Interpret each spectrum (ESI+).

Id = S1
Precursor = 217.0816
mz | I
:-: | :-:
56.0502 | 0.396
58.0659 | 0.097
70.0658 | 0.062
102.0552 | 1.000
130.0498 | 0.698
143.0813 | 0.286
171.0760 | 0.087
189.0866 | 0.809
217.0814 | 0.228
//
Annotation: Fragment formulas: 189.0866 C7H13N2O4+, 102.0552 C4H8NO2+. Ion C8H13N2O5+, likely [M+H]+ of C8H12N2O5; structure open. tR 1.1 min.
Chance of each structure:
  2-[4-(carboxymethyl)-3-oxopiperazin-1-yl]acetic acid, O=C(O)CN1CCN(CC(=O)O)C(=O)C1 as [M+H]+ (0.29)
  Ethylenediaminetriacetic acid, O=C(O)CNCCN(CC(=O)O)CC(=O)O as [M+H-H2O]+ (0.18)
  other (0.53)

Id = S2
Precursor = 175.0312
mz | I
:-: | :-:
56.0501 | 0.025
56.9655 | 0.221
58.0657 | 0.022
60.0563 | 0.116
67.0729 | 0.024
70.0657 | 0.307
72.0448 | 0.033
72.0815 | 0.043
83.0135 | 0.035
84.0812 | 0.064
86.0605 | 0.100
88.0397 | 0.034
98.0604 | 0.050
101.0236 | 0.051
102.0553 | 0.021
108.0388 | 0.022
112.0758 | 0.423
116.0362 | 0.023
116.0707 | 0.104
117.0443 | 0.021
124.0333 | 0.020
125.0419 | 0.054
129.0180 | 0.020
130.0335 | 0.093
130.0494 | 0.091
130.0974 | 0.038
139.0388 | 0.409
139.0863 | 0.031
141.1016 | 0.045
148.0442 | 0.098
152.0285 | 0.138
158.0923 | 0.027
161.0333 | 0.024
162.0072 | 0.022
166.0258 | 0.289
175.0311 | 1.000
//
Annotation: Small ions: 101.0236 C4H5O3+, 98.0604 C5H8NO+. tR 1.1 min.

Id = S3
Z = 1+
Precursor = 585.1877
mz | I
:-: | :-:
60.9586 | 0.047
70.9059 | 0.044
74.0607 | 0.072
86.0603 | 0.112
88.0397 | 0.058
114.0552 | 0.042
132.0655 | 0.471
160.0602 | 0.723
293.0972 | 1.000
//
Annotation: Peaks explained: 160.0602 C6H10NO4+, 132.0655 C5H10NO3+, 86.0603 C4H8NO+, 74.0607 C3H8NO+. Composition C20H33N4O16+; not identified further. Likely class: Carboxylic acids and derivatives. tR 1.1 min.

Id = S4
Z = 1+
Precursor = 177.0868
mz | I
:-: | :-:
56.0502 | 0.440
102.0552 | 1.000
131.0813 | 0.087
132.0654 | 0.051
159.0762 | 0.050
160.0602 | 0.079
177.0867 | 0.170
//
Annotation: Main product ions: 160.0602 C6H10NO4+, 131.0813 C5H11N2O2+, 102.0552 C4H8NO2+, 56.0502 C3H6N+. Likely Ethylenediaminediacetic acid, O=C(O)CNCCNCC(=O)O (C6H12N2O4, [M+H]+). tR 1.1 min.
Chance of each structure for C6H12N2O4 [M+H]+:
  Ethylenediaminediacetic acid, O=C(O)CNCCNCC(=O)O (0.72)
  2-[2-aminoethyl(carboxymethyl)amino]acetic acid, NCCN(CC(=O)O)CC(=O)O (0.11)
  other (0.17)

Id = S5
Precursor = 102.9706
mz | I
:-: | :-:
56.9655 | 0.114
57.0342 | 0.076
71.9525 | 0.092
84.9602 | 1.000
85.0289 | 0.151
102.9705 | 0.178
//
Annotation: Mass differences fit H2O to 84.9602, CH2O2 to 56.9655. tR 1.1 min.

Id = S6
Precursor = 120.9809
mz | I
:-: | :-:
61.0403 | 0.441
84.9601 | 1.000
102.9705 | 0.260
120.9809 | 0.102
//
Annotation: Likely calcium adduct ion: CaCH5O4+. tR 1.1 min.

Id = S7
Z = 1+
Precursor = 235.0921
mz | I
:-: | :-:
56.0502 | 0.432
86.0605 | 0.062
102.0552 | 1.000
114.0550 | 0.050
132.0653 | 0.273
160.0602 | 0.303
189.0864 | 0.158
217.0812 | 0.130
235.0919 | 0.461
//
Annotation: Main product ions: 102.0552 C4H8NO2+, 56.0502 C3H6N+. Likely Ethylenediaminetriacetic acid, O=C(O)CNCCN(CC(=O)O)CC(=O)O (C8H14N2O6, [M+H]+). Likely class: Carboxylic acids and derivatives. tR 1.1 min.
Chance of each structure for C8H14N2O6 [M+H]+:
  Ethylenediaminetriacetic acid, O=C(O)CNCCN(CC(=O)O)CC(=O)O (0.71)
  other (0.29)

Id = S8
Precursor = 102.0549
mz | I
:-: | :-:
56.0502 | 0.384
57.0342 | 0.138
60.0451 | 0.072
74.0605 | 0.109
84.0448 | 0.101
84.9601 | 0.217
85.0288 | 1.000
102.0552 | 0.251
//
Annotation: Peaks explained: 85.0288 C4H5O2+, 56.0502 C3H6N+. Ion C4H8NO2+, likely [M+H]+ of C4H7NO2; structure open. tR 1.1 min.
Chance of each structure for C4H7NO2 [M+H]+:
  Acetoacetamide, CC(=O)CC(N)=O (0.13)
  other (0.87)

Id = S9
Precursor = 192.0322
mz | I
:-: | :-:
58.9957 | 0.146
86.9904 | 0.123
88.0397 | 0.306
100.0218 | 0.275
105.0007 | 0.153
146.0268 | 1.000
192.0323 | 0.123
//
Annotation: Main product ions: 146.0268 C5H8NO2S+, 105.0007 C3H5O2S+, 100.0218 C4H6NS+, 88.0397 C3H6NO2+. [M+H]+ of C6H9NO4S; best candidate, uncertain: 2-methyl-1,3-thiazolidine-2,4-dicarboxylic acid, CC1(C(=O)O)NC(C(=O)O)CS1. Likely class: Carboxylic acids and derivatives. tR 1.2 min.
Chance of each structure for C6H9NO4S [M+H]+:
  2-methyl-1,3-thiazolidine-2,4-dicarboxylic acid, CC1(C(=O)O)NC(C(=O)O)CS1 (0.50)
  2-(carboxymethyl)-1,3-thiazolidine-4-carboxylic acid, O=C(O)CC1NC(C(=O)O)CS1 (0.08)
  2-methyl-1,3-thiazolidine-2,5-dicarboxylic acid, CC1(C(=O)O)NCC(C(=O)O)S1 (0.05)
  thiomorpholine-3,5-dicarboxylic acid, O=C(O)C1CSCC(C(=O)O)N1 (0.04)
  other (0.33)

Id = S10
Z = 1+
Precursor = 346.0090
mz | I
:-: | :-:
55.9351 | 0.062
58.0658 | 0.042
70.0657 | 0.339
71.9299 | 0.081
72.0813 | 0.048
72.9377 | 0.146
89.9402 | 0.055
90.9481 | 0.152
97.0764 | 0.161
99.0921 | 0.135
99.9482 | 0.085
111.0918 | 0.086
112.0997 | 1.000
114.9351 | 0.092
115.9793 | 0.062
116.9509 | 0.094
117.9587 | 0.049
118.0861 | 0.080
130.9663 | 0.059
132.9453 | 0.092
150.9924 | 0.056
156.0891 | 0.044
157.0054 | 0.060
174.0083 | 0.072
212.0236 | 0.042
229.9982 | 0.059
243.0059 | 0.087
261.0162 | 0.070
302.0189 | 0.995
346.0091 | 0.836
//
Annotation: Likely iron adduct ion: FeC10H14N2O8+. tR 1.2 min.

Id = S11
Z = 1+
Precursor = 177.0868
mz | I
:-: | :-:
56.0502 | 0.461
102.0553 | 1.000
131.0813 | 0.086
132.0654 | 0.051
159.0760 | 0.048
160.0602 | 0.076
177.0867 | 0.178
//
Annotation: Assigned ions: 131.0813 C5H11N2O2+, 102.0553 C4H8NO2+, 56.0502 C3H6N+. Likely Ethylenediaminediacetic acid, O=C(O)CNCCNCC(=O)O (C6H12N2O4, [M+H]+). Likely class: Carboxylic acids and derivatives. tR 1.2 min.
Chance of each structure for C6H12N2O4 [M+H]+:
  Ethylenediaminediacetic acid, O=C(O)CNCCNCC(=O)O (0.72)
  2-[2-aminoethyl(carboxymethyl)amino]acetic acid, NCCN(CC(=O)O)CC(=O)O (0.11)
  other (0.17)

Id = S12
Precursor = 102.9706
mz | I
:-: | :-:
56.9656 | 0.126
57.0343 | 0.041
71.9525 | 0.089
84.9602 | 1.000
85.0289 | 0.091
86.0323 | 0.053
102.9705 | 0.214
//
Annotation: Mass differences fit H2O to 84.9602, CH2O2 to 56.9656. tR 1.2 min.

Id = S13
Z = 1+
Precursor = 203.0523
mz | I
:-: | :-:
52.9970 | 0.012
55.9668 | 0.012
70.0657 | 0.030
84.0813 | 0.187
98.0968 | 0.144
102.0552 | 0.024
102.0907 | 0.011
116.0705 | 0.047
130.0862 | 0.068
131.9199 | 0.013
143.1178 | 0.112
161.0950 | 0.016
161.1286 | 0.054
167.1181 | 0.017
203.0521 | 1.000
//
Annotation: Not annotated. tR 1.2 min.

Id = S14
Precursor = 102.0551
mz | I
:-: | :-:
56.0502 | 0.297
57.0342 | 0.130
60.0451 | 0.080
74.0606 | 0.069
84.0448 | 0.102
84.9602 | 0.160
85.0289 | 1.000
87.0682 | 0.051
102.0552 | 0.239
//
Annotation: Fragments: 85.0289 C4H5O2+, 56.0502 C3H6N+. Ion C4H8NO2+, likely [M+H]+ of C4H7NO2; structure open. tR 1.2 min.
Chance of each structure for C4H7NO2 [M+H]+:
  Acetoacetamide, CC(=O)CC(N)=O (0.13)
  other (0.87)

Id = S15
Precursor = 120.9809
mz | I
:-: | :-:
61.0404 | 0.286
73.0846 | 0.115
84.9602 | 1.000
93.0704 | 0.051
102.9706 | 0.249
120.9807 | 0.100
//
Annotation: Mass differences fit H2O to 102.9706, 2 H2O to 84.9602. tR 1.2 min.

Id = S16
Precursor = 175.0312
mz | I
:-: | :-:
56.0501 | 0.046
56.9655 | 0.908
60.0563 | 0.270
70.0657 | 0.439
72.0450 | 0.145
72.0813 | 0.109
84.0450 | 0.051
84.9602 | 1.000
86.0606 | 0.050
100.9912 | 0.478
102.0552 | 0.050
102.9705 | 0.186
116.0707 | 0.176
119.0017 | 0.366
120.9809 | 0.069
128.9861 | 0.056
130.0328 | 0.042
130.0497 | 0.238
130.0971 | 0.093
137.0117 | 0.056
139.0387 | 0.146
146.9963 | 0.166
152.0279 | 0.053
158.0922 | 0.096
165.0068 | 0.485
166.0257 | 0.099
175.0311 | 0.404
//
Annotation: Small ions: 130.0497 C5H8NO3+. tR 1.2 min.

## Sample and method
Sample origin: Homo sapiens
Study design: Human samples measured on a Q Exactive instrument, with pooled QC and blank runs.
Sample metadata: method: Q Exactive
Data set: data grenoble-08-06-2020-blabla
